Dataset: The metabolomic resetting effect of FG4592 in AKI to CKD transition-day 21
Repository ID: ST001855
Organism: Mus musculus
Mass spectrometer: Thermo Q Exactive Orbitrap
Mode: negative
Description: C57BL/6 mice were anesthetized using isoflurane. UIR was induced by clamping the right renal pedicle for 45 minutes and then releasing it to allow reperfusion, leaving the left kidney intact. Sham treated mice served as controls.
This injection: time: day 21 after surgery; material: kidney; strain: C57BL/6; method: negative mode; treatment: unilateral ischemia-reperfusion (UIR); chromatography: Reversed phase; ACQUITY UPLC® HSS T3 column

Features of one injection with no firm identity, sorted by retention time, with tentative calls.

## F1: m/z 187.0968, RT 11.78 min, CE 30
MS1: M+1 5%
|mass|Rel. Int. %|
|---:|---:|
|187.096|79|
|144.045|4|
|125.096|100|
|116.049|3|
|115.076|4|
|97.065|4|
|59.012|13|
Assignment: Main product ions: 125.096 C8H13O-, 59.012 C2H3O2-. [M-H]- of C9H16O4; best candidate, uncertain: Azelaic acid, O=C(O)CCCCCCCC(=O)O.
Ranked candidates for C9H16O4 [M-H]-: Azelaic acid, O=C(O)CCCCCCCC(=O)O: 0.54 | 3-ethylheptanedioic acid, CCC(CCCC(=O)O)CC(=O)O: 0.06 | 3,4-dimethylheptanedioic acid, CC(CCC(=O)O)C(C)CC(=O)O: 0.05 | something else: 0.35

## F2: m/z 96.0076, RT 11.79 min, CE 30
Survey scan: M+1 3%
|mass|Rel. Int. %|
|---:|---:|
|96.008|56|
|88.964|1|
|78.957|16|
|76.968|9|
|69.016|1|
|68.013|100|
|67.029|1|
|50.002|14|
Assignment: Mass differences fit CO to 68.013, CH2O2 to 50.002. Fragments with one fitting formula: 68.013 C3H2NO-.

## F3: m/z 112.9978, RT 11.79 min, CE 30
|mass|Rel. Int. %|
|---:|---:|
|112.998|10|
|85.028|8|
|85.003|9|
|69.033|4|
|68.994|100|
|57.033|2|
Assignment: Ion C3HN2O3-, likely [M-H]- of C3H2N2O3; structure open. Much of the strong signal is not assigned to this ion. The spectrum may be mixed.

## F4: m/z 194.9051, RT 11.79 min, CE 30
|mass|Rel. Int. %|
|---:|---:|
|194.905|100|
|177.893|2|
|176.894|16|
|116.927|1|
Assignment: Likely inorganic or metal-containing ion.

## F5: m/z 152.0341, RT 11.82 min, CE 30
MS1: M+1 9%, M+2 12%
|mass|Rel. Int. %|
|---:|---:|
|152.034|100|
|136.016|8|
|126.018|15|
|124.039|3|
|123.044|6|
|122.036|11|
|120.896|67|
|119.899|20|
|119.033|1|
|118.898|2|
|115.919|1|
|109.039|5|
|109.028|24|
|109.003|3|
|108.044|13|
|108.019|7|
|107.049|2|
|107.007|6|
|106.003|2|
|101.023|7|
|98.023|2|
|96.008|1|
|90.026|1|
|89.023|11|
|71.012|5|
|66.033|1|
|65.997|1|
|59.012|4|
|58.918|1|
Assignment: Ion formula probably C7H6NO3-.

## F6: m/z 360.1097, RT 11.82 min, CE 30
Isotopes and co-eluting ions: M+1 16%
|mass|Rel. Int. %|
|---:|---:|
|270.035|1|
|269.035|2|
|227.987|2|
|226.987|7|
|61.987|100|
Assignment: Formula candidates: C15H22NO7S- 0.12.

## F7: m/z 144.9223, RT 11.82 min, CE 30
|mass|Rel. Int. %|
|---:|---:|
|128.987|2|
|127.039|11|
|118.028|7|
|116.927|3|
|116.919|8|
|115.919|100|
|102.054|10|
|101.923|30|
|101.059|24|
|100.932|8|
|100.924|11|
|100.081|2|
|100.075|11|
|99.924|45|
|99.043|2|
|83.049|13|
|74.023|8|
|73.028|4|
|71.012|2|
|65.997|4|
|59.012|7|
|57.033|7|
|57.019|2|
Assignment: Probably not a sample metabolite as such: iron adduct ion, FeC2HO4-. The spectrum may be mixed.

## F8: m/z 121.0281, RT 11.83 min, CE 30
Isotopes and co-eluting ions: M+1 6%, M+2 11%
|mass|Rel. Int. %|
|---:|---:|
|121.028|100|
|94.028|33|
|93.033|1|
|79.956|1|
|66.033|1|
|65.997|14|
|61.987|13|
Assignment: Ion formula probably C7H5O2-.

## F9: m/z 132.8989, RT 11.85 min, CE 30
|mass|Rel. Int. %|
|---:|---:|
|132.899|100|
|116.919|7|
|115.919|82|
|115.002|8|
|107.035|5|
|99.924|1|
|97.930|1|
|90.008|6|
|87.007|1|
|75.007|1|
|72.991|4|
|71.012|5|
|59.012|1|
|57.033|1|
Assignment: Unassigned. The spectrum may be mixed.

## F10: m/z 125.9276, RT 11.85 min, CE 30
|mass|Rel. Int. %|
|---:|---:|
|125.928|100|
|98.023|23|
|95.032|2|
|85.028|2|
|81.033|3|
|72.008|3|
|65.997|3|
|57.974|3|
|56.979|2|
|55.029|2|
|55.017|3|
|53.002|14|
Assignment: Not annotated. The spectrum may be mixed.

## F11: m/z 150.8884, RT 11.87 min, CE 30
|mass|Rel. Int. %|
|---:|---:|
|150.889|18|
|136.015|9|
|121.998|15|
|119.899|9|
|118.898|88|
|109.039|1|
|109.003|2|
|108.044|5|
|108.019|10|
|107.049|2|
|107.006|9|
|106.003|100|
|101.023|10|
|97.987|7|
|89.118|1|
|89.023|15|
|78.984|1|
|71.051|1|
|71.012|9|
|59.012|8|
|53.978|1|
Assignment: Unknown. The spectrum may be mixed.

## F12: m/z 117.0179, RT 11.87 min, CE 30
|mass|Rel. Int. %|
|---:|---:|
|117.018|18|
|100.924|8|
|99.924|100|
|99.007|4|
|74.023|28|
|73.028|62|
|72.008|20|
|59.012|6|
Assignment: [M-H]- of C4H6O4; best candidate, uncertain: Succinic acid, O=C(O)CCC(=O)O. The spectrum may be mixed.

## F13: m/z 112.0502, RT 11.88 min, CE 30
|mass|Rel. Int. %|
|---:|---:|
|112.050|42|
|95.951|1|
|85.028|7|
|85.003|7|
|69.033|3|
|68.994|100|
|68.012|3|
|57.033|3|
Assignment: Ion formula probably C4H6N3O-. The spectrum may be mixed.

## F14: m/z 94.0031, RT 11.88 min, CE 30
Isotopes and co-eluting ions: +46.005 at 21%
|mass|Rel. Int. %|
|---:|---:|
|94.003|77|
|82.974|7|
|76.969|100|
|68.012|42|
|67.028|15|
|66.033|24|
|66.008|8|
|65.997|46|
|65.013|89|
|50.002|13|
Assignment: Not annotated.

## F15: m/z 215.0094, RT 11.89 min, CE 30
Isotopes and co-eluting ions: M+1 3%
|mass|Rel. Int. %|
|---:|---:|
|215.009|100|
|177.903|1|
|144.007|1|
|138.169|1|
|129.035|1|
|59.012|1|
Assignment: Likely inorganic or metal-containing ion. This scan alone may not settle the call.

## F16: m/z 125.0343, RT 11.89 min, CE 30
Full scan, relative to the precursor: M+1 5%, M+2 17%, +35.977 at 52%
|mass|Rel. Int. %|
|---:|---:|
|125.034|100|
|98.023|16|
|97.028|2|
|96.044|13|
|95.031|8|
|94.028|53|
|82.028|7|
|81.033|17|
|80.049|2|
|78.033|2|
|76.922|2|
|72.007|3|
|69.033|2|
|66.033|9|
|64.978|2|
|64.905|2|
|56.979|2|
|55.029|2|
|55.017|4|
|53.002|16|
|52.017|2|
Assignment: Ion C5H5N2O2-, likely [M-H]- of C5H6N2O2; structure open.
